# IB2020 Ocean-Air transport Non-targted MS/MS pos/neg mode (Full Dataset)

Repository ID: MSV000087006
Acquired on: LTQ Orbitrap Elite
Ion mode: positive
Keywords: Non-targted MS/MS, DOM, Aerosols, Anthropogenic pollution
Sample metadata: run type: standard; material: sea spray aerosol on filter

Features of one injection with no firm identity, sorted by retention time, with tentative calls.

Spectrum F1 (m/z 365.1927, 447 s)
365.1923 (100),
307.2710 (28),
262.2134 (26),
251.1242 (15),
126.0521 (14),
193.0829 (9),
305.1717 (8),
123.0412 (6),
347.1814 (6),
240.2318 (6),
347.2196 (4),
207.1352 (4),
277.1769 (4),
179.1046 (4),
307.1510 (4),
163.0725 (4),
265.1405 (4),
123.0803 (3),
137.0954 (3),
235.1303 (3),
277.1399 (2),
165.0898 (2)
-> Tentative composition C18H30NaO6+. A better scan would help confirm this.

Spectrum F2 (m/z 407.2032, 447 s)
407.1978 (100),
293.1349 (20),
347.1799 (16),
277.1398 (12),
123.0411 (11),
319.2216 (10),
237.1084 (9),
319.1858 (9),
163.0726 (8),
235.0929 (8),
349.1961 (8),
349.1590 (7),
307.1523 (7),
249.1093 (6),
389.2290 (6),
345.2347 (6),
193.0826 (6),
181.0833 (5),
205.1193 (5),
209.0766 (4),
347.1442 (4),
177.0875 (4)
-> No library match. Tentative formulas, best first: C20H32NaO7+ (score 0.14, explains 91%). Losses from the precursor: C2H4O2 to 347.1799.

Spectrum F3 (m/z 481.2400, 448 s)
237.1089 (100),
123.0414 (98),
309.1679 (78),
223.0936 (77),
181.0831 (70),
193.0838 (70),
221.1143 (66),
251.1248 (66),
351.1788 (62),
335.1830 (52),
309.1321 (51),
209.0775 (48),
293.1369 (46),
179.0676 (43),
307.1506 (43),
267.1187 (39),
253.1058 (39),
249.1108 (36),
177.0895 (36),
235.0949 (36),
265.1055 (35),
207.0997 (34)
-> C23H38NaO9+; most likely C23H38O9 as [M+Na]+. No structure assigned.
Peak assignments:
123.0414 C5H8NaO2+
177.0895 C11H13O2+
179.0676 C8H12NaO3+
181.0831 C8H14NaO3+
209.0775 C9H14NaO4+
221.1143 C11H18NaO3+
223.0936 C10H16NaO4+
237.1089 C11H18NaO4+
249.1108 C14H17O4+
253.1058 C13H17O5+
267.1187 C12H20NaO5+
309.1321 C16H21O6+

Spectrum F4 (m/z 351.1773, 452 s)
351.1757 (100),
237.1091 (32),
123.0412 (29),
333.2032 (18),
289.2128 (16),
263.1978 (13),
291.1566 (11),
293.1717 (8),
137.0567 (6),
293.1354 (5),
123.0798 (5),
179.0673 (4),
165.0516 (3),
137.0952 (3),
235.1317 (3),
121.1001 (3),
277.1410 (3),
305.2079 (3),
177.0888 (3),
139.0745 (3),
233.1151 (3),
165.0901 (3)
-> Tentative composition C17H28NaO6+.
Chance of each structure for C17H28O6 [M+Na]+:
CC(C)CC1OC(=O)C(CC(C)C)OC(=O)C(C(C)C)OC1=O (in silico), p=0.11
6,7,14,15,22,23-hexaoxatrispiro[4.2.58.2.516.25]tricosane, C1CCC2(CC1)OOC1(CCCCC1)OOC1(CCCC1)OO2, p=0.08
not listed, p=0.81
Peak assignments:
121.1001 C9H13+
123.0412 C5H8NaO2+
137.0567 C6H10NaO2+
137.0952 C9H13O+
139.0745 C8H11O2+
165.0516 C7H10NaO3+
165.0901 C10H13O2+
177.0888 C9H14NaO2+
179.0673 C8H12NaO3+
235.1317 C14H19O3+
237.1091 C11H18NaO4+
291.1566 C15H24NaO4+ (C2H4O2 lost)
351.1757 precursor

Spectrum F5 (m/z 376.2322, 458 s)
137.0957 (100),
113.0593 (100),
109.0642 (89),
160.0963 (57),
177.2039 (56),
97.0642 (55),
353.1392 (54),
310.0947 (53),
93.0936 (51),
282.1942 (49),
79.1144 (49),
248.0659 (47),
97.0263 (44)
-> Tentative composition C18H34NO7+. This spectrum alone may not be enough to confirm it.

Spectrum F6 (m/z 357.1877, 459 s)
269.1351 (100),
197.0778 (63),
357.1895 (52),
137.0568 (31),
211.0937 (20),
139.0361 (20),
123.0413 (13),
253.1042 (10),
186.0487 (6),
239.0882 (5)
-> Tentative composition C16H30NaO7+.
Peak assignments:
123.0413 C5H8NaO2+
137.0568 C6H10NaO2+
139.0361 C5H8NaO3+
197.0778 C8H14NaO4+
211.0937 C9H16NaO4+
239.0882 C10H16NaO5+
269.1351 C12H22NaO5+ (C4H8O2 lost)
357.1895 precursor

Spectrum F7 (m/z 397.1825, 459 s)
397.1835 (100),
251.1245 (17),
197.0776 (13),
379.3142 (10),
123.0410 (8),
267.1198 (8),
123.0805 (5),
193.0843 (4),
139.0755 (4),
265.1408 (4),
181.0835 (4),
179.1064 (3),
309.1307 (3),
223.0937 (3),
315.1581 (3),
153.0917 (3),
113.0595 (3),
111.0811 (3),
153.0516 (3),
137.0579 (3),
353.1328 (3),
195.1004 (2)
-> Tentative composition C18H30NaO8+.
Peak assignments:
111.0811 C7H11O+
113.0595 C6H9O2+
123.0410 C5H8NaO2+
139.0755 C8H11O2+
153.0516 C6H10NaO3+
179.1064 C11H15O2+
181.0835 C8H14NaO3+
193.0843 C11H13O3+
195.1004 C11H15O3+
197.0776 C8H14NaO4+
223.0937 C10H16NaO4+
251.1245 C12H20NaO4+
265.1408 C13H22NaO4+
397.1835 precursor

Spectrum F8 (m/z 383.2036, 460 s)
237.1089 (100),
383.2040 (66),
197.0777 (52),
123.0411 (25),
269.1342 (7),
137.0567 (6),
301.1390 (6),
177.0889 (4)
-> C18H32NaO7+; most likely C18H32O7 as [M+Na]+. No structure assigned.
Peak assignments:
123.0411 C5H8NaO2+
137.0567 C6H10NaO2+
177.0889 C9H14NaO2+
197.0777 C8H14NaO4+
237.1089 C11H18NaO4+
269.1342 C12H22NaO5+
383.2040 precursor

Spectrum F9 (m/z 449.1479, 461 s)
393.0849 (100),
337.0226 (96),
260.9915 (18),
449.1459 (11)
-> [M+H]+ of C19H30O8P2; best candidate, uncertain: CC(C)(C)c1ccc(OP2(=O)OCC3(COP(=O)(O)OC3)CO2)c(C(C)(C)C)c1.
Chance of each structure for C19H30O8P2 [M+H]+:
CC(C)(C)c1ccc(OP2(=O)OCC3(COP(=O)(O)OC3)CO2)c(C(C)(C)C)c1, p=0.51
not listed, p=0.49
Peak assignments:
260.9915 C5H11O8P2+
337.0226 C11H15O8P2+
393.0849 C15H23O8P2+ (C4H8 lost)
449.1459 precursor

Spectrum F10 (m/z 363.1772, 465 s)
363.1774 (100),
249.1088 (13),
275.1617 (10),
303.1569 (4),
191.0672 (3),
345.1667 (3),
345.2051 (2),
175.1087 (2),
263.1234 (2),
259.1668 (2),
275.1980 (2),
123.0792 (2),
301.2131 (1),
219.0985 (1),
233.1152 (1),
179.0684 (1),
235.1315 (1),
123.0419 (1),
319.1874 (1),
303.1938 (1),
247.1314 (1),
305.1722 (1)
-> C18H28NaO6+; most likely C18H28O6 as [M+Na]+. No structure assigned.
Peak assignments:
123.0419 C5H8NaO2+
175.1087 C10H16NaO+
191.0672 C9H12NaO3+
219.0985 C11H16NaO3+
235.1315 C14H19O3+
247.1314 C15H19O3+
249.1088 C12H18NaO4+
263.1234 C13H20NaO4+
319.1874 C17H28NaO4+ (CO2 lost)
345.1667 C18H26NaO5+ (H2O lost)
363.1774 precursor

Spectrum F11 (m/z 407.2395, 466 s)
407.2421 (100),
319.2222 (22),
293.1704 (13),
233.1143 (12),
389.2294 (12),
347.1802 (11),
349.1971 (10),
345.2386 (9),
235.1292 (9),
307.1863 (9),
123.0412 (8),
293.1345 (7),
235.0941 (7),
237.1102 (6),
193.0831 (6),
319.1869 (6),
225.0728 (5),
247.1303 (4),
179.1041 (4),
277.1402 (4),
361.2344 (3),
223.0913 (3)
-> C21H36NaO6+; most likely C21H36O6 as [M+Na]+. No structure assigned.
Peak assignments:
123.0412 C5H8NaO2+
179.1041 C9H16NaO2+
193.0831 C9H14NaO3+
225.0728 C9H14NaO5+
233.1143 C12H18NaO3+
235.0941 C11H16NaO4+
235.1292 C12H20NaO3+
247.1303 C13H20NaO3+
277.1402 C14H22NaO4+
293.1345 C14H22NaO5+
293.1704 C15H26NaO4+
307.1863 C16H28NaO4+
319.2222 C18H32NaO3+ (C3H4O3 lost)
345.2386 C20H34NaO3+ (CH2O3 lost)
347.1802 C18H28NaO5+ (C3H8O lost)
361.2344 C20H34NaO4+ (CH2O2 lost)
389.2294 C21H34NaO5+ (H2O lost)
407.2421 precursor

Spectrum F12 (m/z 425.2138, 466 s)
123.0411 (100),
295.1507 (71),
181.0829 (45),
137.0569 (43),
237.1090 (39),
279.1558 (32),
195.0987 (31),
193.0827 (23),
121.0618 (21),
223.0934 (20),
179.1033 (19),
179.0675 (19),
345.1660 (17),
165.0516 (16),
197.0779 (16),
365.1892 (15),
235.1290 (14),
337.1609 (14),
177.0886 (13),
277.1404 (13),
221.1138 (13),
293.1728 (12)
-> C20H34NaO8+; most likely C20H34O8 as [M+Na]+. No structure assigned.
Peak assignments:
121.0618 C6H10NaO+
123.0411 C5H8NaO2+
137.0569 C6H10NaO2+
165.0516 C7H10NaO3+
177.0886 C9H14NaO2+
179.0675 C8H12NaO3+
179.1033 C9H16NaO2+
181.0829 C8H14NaO3+
193.0827 C9H14NaO3+
195.0987 C9H16NaO3+
197.0779 C8H14NaO4+
221.1138 C11H18NaO3+
223.0934 C10H16NaO4+
235.1290 C12H20NaO3+
237.1090 C11H18NaO4+
277.1404 C14H22NaO4+
279.1558 C14H24NaO4+
365.1892 C18H30NaO6+ (C2H4O2 lost)

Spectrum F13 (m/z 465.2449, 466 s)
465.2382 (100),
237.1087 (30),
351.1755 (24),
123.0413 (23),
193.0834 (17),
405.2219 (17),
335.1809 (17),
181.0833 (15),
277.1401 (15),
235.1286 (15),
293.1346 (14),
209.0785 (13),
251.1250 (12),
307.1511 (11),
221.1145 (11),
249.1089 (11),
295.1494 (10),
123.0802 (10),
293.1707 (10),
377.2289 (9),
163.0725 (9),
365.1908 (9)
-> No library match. No confident formula. Losses from the precursor: C2H4O2 to 405.2219.

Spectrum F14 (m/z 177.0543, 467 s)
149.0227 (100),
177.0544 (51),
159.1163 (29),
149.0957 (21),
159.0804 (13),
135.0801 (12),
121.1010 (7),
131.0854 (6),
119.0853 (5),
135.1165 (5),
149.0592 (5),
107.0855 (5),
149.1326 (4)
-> [M+H-H2O]+ of C10H10O4; best candidate, uncertain: Monoethyl phthalate, CCOC(=O)c1ccccc1C(=O)O.
Chance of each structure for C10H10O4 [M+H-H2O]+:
Monoethyl phthalate, CCOC(=O)c1ccccc1C(=O)O, p=0.63
not listed, p=0.37
Peak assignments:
149.0227 C8H5O3+ (C2H4 lost)
149.0592 C9H9O2+ (CO lost)
177.0544 precursor

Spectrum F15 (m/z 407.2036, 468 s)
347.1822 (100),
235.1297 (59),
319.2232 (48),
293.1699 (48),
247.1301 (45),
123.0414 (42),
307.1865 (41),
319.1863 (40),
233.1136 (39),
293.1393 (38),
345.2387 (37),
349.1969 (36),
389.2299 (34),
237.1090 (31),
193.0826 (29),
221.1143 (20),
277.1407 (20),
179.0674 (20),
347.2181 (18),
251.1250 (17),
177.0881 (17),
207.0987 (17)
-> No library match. Tentative formulas, best first: C20H32NaO7+ (score 0.11, explains 90%). Losses from the precursor: C2H4O2 to 347.1822.

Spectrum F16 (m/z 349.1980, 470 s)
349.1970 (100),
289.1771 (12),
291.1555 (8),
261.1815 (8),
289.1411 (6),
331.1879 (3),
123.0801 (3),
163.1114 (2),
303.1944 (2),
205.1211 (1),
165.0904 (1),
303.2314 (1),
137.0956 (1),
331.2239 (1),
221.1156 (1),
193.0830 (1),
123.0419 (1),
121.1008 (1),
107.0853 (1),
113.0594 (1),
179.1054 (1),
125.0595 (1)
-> C18H30NaO5+; most likely C18H30O5 as [M+Na]+. No structure assigned. A better scan would help confirm this.
Peak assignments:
107.0853 C8H11+
113.0594 C6H9O2+
121.1008 C9H13+
123.0419 C5H8NaO2+
125.0595 C7H9O2+
137.0956 C9H13O+
163.1114 C11H15O+
165.0904 C10H13O2+
179.1054 C11H15O2+
193.0830 C9H14NaO3+
205.1211 C13H17O2+
221.1156 C13H17O3+
261.1815 C15H26NaO2+ (C3H4O3 lost)
289.1411 C15H22NaO4+ (C3H8O lost)
289.1771 C16H26NaO3+ (C2H4O2 lost)
291.1555 C15H24NaO4+ (C3H6O lost)
331.1879 C18H28NaO4+ (H2O lost)
349.1970 precursor

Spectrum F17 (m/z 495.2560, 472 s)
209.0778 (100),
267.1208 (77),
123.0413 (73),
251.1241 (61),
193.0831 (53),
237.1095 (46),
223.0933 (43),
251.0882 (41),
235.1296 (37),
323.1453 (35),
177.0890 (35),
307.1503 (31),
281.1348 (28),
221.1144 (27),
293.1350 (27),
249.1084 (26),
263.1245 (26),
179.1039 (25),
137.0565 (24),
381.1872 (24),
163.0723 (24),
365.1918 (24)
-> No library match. Tentative formulas, best first: C24H40NaO9+ (score 0.15, explains 100%).

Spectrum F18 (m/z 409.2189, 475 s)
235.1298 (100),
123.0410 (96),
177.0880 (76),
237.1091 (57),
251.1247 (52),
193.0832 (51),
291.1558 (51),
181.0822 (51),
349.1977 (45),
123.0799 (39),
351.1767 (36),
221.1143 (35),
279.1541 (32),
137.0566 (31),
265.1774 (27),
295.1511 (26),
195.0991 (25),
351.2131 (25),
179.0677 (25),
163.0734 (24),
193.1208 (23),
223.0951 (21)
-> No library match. Tentative formulas, best first: C20H34NaO7+ (score 0.14, explains 100%). Losses from the precursor: C2H4O2 to 349.1977.

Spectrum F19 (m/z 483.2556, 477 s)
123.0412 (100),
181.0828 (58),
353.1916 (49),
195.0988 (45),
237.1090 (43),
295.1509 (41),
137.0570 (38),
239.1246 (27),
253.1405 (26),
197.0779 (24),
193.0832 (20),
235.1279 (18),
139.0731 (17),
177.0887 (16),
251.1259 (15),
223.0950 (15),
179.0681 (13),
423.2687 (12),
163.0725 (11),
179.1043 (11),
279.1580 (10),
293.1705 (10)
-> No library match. Tentative formulas, best first: C23H40NaO9+ (score 0.16, explains 100%).

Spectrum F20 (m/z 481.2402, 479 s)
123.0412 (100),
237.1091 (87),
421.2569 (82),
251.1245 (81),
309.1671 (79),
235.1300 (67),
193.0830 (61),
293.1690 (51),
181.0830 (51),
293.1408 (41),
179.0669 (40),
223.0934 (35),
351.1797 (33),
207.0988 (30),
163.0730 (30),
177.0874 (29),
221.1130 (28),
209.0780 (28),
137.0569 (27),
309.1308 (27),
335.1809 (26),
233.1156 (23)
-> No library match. No confident formula. Losses from the precursor: C6H10O4 to 335.1809.

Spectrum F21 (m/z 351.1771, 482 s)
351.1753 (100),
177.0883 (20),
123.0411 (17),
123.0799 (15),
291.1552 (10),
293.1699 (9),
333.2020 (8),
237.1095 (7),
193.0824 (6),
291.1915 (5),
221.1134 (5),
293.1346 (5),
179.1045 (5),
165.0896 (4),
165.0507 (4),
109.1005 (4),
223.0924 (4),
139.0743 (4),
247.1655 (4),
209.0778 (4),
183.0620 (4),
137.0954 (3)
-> Tentative composition C17H28NaO6+.
Peak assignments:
109.1005 C8H13+
123.0411 C5H8NaO2+
137.0954 C9H13O+
139.0743 C8H11O2+
165.0507 C7H10NaO3+
165.0896 C10H13O2+
177.0883 C9H14NaO2+
179.1045 C9H16NaO2+
183.0620 C7H12NaO4+
193.0824 C9H14NaO3+
209.0778 C9H14NaO4+
221.1134 C11H18NaO3+
223.0924 C10H16NaO4+
247.1655 C14H24NaO2+
291.1552 C15H24NaO4+ (C2H4O2 lost)
293.1346 C14H22NaO5+ (C3H6O lost)
293.1699 C15H26NaO4+ (C2H2O2 lost)
351.1753 precursor

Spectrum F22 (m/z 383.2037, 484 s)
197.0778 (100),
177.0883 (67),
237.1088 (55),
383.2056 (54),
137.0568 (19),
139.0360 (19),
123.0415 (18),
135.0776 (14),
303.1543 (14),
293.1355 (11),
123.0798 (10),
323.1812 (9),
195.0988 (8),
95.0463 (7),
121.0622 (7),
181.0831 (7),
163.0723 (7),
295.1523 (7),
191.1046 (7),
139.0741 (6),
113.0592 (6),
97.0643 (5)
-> C18H32NaO7+; most likely C18H32O7 as [M+Na]+. No structure assigned.
Peak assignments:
95.0463 C4H8NaO+
97.0643 C6H9O+
113.0592 C6H9O2+
121.0622 C6H10NaO+
123.0415 C5H8NaO2+
135.0776 C7H12NaO+
137.0568 C6H10NaO2+
139.0360 C5H8NaO3+
139.0741 C8H11O2+
163.0723 C8H12NaO2+
177.0883 C9H14NaO2+
181.0831 C8H14NaO3+
195.0988 C9H16NaO3+
197.0778 C8H14NaO4+
237.1088 C11H18NaO4+
323.1812 C16H28NaO5+ (C2H4O2 lost)
383.2056 precursor
